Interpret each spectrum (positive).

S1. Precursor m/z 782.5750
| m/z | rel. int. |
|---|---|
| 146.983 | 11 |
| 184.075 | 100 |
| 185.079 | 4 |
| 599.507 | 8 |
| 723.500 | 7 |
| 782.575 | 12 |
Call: Ion formula probably C42H82NNaO8P+. Likely class: Glycerophospholipids. This scan alone may not settle the call. Eluted at 8.9 min.
Peaks: 782.575 C42H82NNaO8P+ (precursor); 723.500 C39H73NaO8P+

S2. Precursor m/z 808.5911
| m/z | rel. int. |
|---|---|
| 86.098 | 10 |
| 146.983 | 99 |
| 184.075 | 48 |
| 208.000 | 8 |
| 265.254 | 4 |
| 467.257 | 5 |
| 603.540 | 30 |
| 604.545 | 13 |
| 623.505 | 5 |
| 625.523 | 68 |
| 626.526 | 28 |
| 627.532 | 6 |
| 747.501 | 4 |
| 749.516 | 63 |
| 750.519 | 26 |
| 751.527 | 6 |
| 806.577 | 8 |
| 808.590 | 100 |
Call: The ion is C44H84NNaO8P+. Likely class: Glycerophospholipids. Eluted at 8.9 min.
Peaks: 808.590 C44H84NNaO8P+ (precursor); 751.527 C41H77NaO8P+; 749.516 C41H75NaO8P+; 467.257 C23H41NaO6P+; 86.098 C5H12N+

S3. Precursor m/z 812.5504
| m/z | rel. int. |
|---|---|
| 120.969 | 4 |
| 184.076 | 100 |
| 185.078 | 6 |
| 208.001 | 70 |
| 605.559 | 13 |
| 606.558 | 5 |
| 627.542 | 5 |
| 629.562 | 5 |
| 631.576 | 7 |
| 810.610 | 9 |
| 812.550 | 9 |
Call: Tentatively the lipid PS 38:4 (C44H78NO10P, [M+H]+). Eluted at 7.6 min.
Peaks: 812.550 C44H79NO10P+ (precursor); 605.559 C39H73O4+; 184.076 C12H10NO+; 120.969 C2H2O4P+

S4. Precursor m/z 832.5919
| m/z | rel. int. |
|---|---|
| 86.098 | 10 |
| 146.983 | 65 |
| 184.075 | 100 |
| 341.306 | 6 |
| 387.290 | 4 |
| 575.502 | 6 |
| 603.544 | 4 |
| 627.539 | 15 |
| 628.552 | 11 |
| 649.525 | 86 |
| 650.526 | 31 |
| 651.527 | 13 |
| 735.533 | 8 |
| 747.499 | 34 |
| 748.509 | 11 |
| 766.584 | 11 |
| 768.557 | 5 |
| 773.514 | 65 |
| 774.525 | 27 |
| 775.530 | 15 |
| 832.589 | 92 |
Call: Ion formula probably C46H84NNaO8P+. Likely class: Glycerophospholipids. Eluted at 8.1 min.
Peaks: 832.589 C46H84NNaO8P+ (precursor); 775.530 C43H77NaO8P+; 773.514 C43H75NaO8P+; 747.499 C41H73NaO8P+; 341.306 C21H41O3+; 86.098 C5H12N+

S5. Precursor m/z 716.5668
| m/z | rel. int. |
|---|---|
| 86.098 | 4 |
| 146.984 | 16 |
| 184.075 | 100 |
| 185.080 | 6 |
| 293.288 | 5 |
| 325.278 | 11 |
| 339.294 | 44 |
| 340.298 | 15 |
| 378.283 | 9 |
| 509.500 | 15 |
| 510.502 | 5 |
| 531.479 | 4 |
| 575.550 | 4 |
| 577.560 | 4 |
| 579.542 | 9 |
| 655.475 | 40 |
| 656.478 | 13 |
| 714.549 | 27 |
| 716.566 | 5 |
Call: Tentatively the lipid PC O-32:2 (C40H78NO7P, [M+H]+). Eluted at 8.5 min.
Peaks: 716.566 C40H79NO7P+ (precursor); 579.542 C37H71O4+; 577.560 C38H73O3+; 575.550 C35H76O3P+; 531.479 C35H63O3+; 509.500 C33H65O3+; 293.288 C20H37O+; 146.984 C4H4O4P+; 86.098 C5H12N+

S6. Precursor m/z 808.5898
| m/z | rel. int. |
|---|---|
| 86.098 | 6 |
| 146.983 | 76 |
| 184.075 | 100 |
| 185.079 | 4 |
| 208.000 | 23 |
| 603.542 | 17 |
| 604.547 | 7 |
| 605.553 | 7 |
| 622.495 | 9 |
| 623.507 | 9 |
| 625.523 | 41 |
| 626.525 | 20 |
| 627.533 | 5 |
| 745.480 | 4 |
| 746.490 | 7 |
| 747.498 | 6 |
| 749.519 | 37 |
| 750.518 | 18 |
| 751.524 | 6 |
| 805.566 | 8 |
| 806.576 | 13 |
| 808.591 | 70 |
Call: Ion formula probably C44H84NNaO8P+. This scan alone may not settle the call. Eluted at 8.8 min.
Peaks: 808.591 C44H84NNaO8P+ (precursor); 749.519 C41H75NaO8P+; 603.542 C39H71O4+; 86.098 C5H12N+

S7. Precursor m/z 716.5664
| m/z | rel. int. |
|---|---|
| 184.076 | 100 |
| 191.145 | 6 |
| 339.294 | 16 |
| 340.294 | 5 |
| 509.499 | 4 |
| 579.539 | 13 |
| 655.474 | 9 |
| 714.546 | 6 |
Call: Ion formula probably C40H79NO7P+. Likely class: Glycerophospholipids. Eluted at 8.6 min.
Peaks: 579.539 C37H71O4+; 509.499 C33H65O3+; 191.145 C13H19O+

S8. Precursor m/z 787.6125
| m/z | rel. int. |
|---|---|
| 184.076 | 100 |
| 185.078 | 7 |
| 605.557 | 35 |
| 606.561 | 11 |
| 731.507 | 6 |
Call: Ion formula probably C44H85NO8P+. The selected precursor is its M+1 isotope peak. Eluted at 8.7 min.

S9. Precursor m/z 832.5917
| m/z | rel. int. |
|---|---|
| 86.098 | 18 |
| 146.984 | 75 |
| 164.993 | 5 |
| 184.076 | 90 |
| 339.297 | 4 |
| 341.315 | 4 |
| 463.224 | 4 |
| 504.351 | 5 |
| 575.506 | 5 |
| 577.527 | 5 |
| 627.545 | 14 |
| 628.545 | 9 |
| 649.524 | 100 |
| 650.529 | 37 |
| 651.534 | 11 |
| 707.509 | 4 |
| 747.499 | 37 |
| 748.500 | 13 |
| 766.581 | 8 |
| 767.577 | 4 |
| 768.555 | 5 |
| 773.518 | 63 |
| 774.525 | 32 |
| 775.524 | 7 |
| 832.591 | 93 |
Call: Ion formula probably C46H84NNaO8P+. Likely class: Glycerophospholipids. Eluted at 8.2 min.
Peaks: 832.591 C46H84NNaO8P+ (precursor); 773.518 C43H75NaO8P+; 747.499 C41H73NaO8P+; 463.224 C23H37NaO6P+; 164.993 C2H7NaO5P+; 86.098 C5H12N+

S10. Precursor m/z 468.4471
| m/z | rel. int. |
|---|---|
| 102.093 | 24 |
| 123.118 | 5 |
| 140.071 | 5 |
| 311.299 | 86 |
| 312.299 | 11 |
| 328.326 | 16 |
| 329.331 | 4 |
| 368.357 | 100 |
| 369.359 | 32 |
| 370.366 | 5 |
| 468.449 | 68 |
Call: Tentatively CCCCCCCCCCCCCCCCCC(=O)OCCN1C(C)(C)CC(O)CC1(C)C or a related isomer (C29H57NO3, [M+H]+). Eluted at 7.6 min.
Ranked candidates for C29H57NO3 [M+H]+: CCCCCCCCCCCCCCCCCC(=O)OCCN1C(C)(C)CC(O)CC1(C)C, p=0.69; other, p=0.31
Peaks: 370.366 C23H48NO2+; 368.357 C23H46NO2+; 311.299 C20H39O2+; 140.071 C7H10NO2+; 123.118 C9H15+; 102.093 C5H12NO+

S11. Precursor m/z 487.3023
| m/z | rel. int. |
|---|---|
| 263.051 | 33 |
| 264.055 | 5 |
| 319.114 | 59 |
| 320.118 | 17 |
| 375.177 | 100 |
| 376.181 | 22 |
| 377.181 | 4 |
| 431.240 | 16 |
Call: [M+H]+ of C29H43O4P; best candidate, uncertain: CC(C)(C)c1cc2c(c(C(C)(C)C)c1)OP(=O)(O)Oc1c(cc(C(C)(C)C)cc1C(C)(C)C)C2. Eluted at 7.7 min.

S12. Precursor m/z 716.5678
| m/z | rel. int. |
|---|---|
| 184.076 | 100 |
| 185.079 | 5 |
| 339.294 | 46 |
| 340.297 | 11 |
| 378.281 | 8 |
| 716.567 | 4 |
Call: Ion formula probably C40H79NO7P+. Likely class: Glycerophospholipids. Eluted at 7.8 min.

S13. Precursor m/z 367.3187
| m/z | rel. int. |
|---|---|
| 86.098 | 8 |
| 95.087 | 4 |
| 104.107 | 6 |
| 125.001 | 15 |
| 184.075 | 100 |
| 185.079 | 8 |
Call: Low-mass fragments fit 104.107 C5H14NO+, 86.098 C5H12N+. Eluted at 8.9 min.

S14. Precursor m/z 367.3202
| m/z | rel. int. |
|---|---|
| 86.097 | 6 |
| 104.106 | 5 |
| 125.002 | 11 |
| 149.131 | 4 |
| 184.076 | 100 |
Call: Low-mass fragments fit 104.106 C5H14NO+, 86.097 C5H12N+. Eluted at 8.7 min.

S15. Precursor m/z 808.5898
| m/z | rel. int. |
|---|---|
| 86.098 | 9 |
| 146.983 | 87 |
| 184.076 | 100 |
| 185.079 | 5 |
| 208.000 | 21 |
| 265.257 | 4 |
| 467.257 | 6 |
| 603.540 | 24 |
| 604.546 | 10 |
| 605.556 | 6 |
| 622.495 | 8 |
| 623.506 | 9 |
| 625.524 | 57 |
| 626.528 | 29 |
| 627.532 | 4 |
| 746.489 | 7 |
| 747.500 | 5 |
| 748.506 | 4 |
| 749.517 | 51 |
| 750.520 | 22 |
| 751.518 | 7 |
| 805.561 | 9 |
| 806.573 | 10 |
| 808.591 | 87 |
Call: Ion formula probably C44H84NNaO8P+. This scan alone may not settle the call. Eluted at 8.8 min.
Peaks: 808.591 C44H84NNaO8P+ (precursor); 749.517 C41H75NaO8P+; 467.257 C23H41NaO6P+; 86.098 C5H12N+

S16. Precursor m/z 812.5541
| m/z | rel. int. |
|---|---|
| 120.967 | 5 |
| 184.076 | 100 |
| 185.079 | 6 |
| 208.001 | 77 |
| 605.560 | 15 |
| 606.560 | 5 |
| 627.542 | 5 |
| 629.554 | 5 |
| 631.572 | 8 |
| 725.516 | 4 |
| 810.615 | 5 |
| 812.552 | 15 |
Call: Tentatively the lipid PS 38:4 (C44H78NO10P, [M+H]+). Eluted at 7.6 min.
Peaks: 812.552 C44H79NO10P+ (precursor); 631.572 C41H75O4+; 629.554 C41H73O4+; 627.542 C41H71O4+; 605.560 C43H73O+; 208.001 C5H7NO6P+

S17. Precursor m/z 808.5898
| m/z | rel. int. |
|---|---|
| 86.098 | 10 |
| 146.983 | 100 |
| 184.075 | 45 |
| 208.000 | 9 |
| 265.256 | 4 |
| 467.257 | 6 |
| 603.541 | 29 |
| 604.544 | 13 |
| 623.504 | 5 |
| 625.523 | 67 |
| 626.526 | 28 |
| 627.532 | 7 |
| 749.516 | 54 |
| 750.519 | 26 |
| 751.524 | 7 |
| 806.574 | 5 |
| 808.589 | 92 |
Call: The ion is C44H84NNaO8P+. Likely class: Glycerophospholipids. Eluted at 8.9 min.
Peaks: 808.589 C44H84NNaO8P+ (precursor); 749.516 C41H75NaO8P+; 467.257 C23H41NaO6P+; 265.256 C18H33O+; 86.098 C5H12N+

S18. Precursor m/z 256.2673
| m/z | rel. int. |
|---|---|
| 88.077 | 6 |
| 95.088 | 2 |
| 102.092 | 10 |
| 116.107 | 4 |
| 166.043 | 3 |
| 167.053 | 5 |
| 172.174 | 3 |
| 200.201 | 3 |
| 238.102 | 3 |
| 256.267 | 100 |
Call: Tentatively Palmitamide, CCCCCCCCCCCCCCCC(N)=O or a related isomer (C16H33NO, [M+H]+). Likely class: Fatty Acyls. Eluted at 7.8 min.
Ranked candidates for C16H33NO [M+H]+: Palmitamide, CCCCCCCCCCCCCCCC(N)=O, p=0.41; other, p=0.59
Peaks: 256.267 C16H34NO+ (precursor); 200.201 C12H26NO+; 116.107 C6H14NO+; 102.092 C5H12NO+; 95.088 C7H11+; 88.077 C4H10NO+

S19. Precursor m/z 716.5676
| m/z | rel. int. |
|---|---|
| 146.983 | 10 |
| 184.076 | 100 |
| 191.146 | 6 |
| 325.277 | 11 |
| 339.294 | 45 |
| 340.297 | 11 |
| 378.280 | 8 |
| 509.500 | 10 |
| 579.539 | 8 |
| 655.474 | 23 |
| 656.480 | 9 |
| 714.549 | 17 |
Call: Ion formula probably C40H79NO7P+. Likely class: Glycerophospholipids. Eluted at 8.5 min.
Peaks: 579.539 C37H71O4+; 509.500 C33H65O3+; 325.277 C20H37O3+; 146.983 C4H4O4P+

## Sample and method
Organism: Homo sapiens
Instrument: maXis
Time: time point 8
Material: saliva
Extract: methanol
Treatment: before tooth brushing
Project: SEED - Saliva Metabolomics
Tags: SEED, Saliva
